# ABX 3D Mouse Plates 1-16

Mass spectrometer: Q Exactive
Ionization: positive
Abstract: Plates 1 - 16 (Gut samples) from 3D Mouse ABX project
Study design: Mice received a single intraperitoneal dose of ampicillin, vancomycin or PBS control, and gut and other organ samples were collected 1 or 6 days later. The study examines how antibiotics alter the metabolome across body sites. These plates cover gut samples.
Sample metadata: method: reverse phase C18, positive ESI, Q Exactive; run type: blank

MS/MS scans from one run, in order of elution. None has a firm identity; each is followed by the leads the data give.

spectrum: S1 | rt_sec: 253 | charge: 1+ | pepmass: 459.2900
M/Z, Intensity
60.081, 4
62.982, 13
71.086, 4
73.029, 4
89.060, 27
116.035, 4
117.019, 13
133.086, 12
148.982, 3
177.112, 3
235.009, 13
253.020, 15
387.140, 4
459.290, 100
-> Fragments with one fitting formula: 116.035 C4H6NO3+, 89.060 C4H9O2+, 73.029 C3H5O2+, 71.086 C5H11+, 60.081 C3H10N+. Commonly read as 89.060 (polyethylene glycol unit), though other structures fit. No confident formula. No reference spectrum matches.

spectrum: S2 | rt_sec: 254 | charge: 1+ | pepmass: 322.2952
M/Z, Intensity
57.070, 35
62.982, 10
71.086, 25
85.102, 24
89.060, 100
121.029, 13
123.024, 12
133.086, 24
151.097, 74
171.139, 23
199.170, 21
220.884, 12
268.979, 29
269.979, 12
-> Fragment formulas: 171.139 C10H19O2+, 151.097 C6H15O4+, 85.102 C6H13+, 71.086 C5H11+, 57.070 C4H9+. [M+NH4]+ of C17H36O4; a weak lead is 2-[2-(2-undecoxyethoxy)ethoxy]ethanol, CCCCCCCCCCCOCCOCCOCCO or something close to it.
Structure candidates for C17H36O4 [M+NH4]+, most likely first: 2-[2-(2-undecoxyethoxy)ethoxy]ethanol, CCCCCCCCCCCOCCOCCOCCO, p=40%; other, p=60%

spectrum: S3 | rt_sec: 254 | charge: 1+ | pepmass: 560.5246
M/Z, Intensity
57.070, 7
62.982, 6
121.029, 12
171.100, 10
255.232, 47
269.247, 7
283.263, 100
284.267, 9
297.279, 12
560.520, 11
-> Fragment formulas: 297.279 C19H37O2+, 283.263 C18H35O2+, 269.247 C17H33O2+, 255.232 C16H31O2+. Tentative composition C33H70NO5+.

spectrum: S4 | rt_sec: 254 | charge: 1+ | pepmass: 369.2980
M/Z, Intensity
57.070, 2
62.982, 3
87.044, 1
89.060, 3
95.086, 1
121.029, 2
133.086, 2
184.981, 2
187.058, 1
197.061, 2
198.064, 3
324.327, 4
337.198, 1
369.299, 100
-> Fragments with one fitting formula: 95.086 C7H11+, 89.060 C4H9O2+, 87.044 C4H7O2+, 57.070 C4H9+. Commonly read as 89.060 (polyethylene glycol unit), though other structures fit. No confident formula. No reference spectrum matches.

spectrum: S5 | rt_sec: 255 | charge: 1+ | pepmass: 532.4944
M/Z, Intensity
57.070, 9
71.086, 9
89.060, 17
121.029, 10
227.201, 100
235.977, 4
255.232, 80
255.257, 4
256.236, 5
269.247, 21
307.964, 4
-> Candidate ion formulas, none certain: C31H66NO5+ 0.68. The first would be C31H62O5 as [M+NH4]+. If C31H66NO5+: peaks explained: 269.247 C17H33O2+, 255.232 C16H31O2+, 227.201 C14H27O2+, 71.086 C5H11+, 57.070 C4H9+. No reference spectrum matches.

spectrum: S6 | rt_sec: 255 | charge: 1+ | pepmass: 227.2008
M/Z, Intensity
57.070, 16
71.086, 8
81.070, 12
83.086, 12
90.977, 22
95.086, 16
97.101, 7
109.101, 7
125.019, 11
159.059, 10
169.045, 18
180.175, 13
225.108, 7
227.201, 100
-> Fragment formulas: 95.086 C7H11+, 83.086 C6H11+, 81.070 C6H9+, 57.070 C4H9+. Ion formula C14H27O2+; adduct and structure open.

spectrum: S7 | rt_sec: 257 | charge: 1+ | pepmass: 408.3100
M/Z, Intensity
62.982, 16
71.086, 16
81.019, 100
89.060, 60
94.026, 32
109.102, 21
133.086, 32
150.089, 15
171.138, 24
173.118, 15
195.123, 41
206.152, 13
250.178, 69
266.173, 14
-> Fragment formulas: 250.178 C13H25NNaO2+, 81.019 CH5O4+. Tentative composition C22H43NNaO4+.

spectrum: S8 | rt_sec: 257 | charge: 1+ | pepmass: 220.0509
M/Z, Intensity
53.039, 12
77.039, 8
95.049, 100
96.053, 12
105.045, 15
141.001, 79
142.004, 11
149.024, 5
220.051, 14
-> [M+H]+ of C12H10O2S, probably Diphenylsulfone, O=S(=O)(c1ccccc1)c1ccccc1. The selected precursor is its M+1 isotope peak.

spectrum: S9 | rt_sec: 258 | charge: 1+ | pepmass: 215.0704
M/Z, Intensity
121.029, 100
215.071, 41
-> [M+H]+ of C13H10O3; best candidate, uncertain: Phenyl salicylate, O=C(Oc1ccccc1)c1ccccc1O.
Structure candidates for C13H10O3 [M+H]+, most likely first: Phenyl salicylate, O=C(Oc1ccccc1)c1ccccc1O, p=53%; 4,4'-Dihydroxybenzophenone, O=C(c1ccc(O)cc1)c1ccc(O)cc1, p=12%; other, p=35%

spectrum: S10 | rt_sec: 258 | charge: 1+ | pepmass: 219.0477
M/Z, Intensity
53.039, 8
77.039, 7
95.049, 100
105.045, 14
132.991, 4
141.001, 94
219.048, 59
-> Losses from the precursor: C6H6 to 141.001. Main product ions: 141.001 C6H5O2S+, 95.049 C6H7O+. [M+H]+ of C12H10O2S, probably Diphenylsulfone, O=S(=O)(c1ccccc1)c1ccccc1.
Structure candidates for C12H10O2S [M+H]+, most likely first: Diphenylsulfone, O=S(=O)(c1ccccc1)c1ccccc1, p=89%; other, p=11%

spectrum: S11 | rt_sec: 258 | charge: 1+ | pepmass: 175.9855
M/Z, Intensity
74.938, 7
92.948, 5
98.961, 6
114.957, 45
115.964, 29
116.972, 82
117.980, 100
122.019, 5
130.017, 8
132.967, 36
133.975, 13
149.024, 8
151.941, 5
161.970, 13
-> Likely inorganic or metal-containing ion.

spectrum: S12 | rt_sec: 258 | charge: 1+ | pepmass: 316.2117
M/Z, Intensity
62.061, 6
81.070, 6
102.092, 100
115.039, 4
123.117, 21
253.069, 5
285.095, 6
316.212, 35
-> C16H30NO5+; most likely C16H29NO5 as [M+H]+. No structure assigned. Likely class: Fatty Acyls.
Structure candidates for C16H29NO5 [M+H]+, most likely first: COC(=O)CCC(=O)OCCN1C(C)(C)CC(O)CC1(C)C, p=11%; CC1(C)CC(OC(=O)CCCC(=O)O)CC(C)(C)N1CCO (in silico), p=3%; COC(=O)CCC(=O)OC1CC(C)(C)N(CCO)C(C)(C)C1 (in silico), p=3%; other, p=83%

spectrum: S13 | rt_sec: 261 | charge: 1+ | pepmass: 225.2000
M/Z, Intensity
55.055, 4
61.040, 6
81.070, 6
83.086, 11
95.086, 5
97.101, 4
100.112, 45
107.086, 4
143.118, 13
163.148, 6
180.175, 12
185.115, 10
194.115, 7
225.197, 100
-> No confident formula. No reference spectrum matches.

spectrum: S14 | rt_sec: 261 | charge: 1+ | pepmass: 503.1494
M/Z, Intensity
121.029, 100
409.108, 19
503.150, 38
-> C32H23O6+; most likely C32H22O6 as [M+H]+. No structure assigned.

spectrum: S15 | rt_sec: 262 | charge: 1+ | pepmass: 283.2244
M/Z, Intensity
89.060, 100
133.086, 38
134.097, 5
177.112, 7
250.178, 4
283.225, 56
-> Fragments with one fitting formula: 89.060 C4H9O2+. Commonly read as 89.060 (polyethylene glycol unit), though other structures fit. No confident formula. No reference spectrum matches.
